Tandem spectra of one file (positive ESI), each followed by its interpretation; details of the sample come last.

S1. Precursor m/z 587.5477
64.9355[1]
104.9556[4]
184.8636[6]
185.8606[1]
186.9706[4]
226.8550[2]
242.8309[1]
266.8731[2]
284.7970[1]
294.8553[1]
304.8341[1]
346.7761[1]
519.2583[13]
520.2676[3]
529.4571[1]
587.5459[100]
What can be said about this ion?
Reads as inorganic or metal-containing ion. This scan alone may not settle the call. RT 418 s.

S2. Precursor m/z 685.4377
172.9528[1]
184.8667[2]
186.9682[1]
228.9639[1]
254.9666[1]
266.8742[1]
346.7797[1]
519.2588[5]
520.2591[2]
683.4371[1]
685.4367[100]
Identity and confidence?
Ion formula probably C42H63NaO4P+. This ion alone may not settle the call. RT 434 s.

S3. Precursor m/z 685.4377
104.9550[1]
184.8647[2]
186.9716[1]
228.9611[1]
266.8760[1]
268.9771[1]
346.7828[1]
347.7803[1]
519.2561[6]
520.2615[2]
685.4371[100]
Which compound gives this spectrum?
Ion formula probably C42H63NaO4P+. This ion alone may not settle the call. RT 436 s.

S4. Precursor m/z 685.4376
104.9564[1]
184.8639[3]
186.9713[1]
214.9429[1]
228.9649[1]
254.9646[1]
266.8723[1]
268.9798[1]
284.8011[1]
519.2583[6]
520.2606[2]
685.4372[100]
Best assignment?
Ion formula probably C42H63NaO4P+. This ion alone may not settle the call. RT 437 s.

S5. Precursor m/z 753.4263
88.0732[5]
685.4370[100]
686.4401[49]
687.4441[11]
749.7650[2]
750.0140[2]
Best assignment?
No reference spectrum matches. Ranked ion formulas (unconfirmed): C40H67O9P2+ (score 0.12, explains 65%). RT 504 s.

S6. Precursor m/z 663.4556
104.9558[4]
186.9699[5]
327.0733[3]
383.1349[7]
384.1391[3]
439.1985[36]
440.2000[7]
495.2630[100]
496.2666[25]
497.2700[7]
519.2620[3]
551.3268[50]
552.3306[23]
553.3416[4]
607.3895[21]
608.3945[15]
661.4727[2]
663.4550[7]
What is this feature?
Ion formula probably C42H64O4P+. This spectrum alone may not be enough to confirm it. RT 508 s.

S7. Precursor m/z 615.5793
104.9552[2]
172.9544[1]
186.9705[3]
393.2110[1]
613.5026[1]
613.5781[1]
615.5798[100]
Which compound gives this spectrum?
Reads as inorganic or metal-containing ion. RT 532 s.

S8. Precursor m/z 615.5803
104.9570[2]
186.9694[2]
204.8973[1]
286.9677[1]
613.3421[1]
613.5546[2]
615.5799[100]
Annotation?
Reads as inorganic or metal-containing ion. RT 535 s.

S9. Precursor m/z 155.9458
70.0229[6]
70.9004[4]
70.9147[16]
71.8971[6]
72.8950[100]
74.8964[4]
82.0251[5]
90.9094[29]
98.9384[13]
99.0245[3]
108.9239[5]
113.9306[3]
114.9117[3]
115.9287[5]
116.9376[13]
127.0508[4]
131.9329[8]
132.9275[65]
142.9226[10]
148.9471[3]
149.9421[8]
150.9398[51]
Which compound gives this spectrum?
Reads as inorganic or metal-containing ion. RT 570 s.

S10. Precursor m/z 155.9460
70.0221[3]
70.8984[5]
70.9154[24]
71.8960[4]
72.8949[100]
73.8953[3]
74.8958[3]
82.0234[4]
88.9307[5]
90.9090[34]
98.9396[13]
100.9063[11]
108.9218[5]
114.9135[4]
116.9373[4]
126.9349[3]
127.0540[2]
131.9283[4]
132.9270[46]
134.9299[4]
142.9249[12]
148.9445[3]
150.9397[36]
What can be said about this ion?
Reads as inorganic or metal-containing ion. RT 570 s.

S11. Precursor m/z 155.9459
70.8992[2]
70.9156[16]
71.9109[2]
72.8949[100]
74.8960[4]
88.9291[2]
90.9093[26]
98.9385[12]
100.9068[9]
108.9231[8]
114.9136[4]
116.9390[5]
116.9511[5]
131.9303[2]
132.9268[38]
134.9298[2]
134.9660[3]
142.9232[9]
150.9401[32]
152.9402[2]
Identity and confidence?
Reads as inorganic or metal-containing ion. RT 572 s.

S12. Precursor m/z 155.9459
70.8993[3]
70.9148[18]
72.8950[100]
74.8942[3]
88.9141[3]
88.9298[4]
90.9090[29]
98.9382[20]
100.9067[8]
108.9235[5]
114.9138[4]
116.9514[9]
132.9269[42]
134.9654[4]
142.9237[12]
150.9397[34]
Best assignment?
Reads as inorganic or metal-containing ion. RT 573 s.

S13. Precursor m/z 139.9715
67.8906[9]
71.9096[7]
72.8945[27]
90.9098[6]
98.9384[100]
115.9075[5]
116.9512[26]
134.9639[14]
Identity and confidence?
Reads as inorganic or metal-containing ion. RT 576 s.

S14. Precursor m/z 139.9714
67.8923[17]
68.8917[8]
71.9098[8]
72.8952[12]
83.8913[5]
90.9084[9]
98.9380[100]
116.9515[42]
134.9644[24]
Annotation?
Reads as inorganic or metal-containing ion. RT 579 s.

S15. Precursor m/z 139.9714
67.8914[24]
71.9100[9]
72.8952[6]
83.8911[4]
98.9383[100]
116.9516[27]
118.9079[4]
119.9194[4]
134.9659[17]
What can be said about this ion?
Reads as inorganic or metal-containing ion. RT 582 s.

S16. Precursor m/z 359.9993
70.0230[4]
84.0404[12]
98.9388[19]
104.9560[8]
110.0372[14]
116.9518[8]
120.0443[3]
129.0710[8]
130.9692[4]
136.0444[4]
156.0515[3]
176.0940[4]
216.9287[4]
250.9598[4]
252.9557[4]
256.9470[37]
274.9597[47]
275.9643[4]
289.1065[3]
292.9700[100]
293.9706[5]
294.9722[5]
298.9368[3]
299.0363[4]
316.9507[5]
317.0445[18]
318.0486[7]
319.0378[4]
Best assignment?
Reads as inorganic or metal-containing ion. RT 587 s.

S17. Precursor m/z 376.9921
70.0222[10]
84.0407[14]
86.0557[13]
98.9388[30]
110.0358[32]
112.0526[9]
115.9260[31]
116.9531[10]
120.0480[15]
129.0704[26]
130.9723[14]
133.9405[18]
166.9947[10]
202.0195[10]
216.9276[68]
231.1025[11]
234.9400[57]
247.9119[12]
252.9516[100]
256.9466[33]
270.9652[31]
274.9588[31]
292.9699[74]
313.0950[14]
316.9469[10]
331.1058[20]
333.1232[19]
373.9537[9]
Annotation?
Reads as inorganic or metal-containing ion. RT 587 s.

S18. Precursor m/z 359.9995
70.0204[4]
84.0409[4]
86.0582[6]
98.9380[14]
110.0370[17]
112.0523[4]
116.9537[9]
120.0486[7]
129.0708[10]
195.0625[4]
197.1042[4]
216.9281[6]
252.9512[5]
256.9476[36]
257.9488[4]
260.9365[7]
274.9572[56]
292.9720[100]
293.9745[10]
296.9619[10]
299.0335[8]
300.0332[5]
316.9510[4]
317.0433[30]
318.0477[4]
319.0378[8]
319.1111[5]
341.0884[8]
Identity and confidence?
Reads as inorganic or metal-containing ion. RT 589 s.

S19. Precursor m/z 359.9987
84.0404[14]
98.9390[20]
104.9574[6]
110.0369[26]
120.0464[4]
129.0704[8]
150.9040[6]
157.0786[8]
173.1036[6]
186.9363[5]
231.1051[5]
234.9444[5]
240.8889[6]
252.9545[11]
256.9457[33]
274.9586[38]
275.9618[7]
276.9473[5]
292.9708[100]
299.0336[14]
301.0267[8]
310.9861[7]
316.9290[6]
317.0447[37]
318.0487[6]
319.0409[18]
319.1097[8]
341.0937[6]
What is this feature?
Reads as inorganic or metal-containing ion. RT 590 s.

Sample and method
Source: Paenibacillus
Instrument: impact HD
Treatment: coffee extract
Medium: Nutrient Broth
Time: 96 h
Material: bacterial culture extract
Data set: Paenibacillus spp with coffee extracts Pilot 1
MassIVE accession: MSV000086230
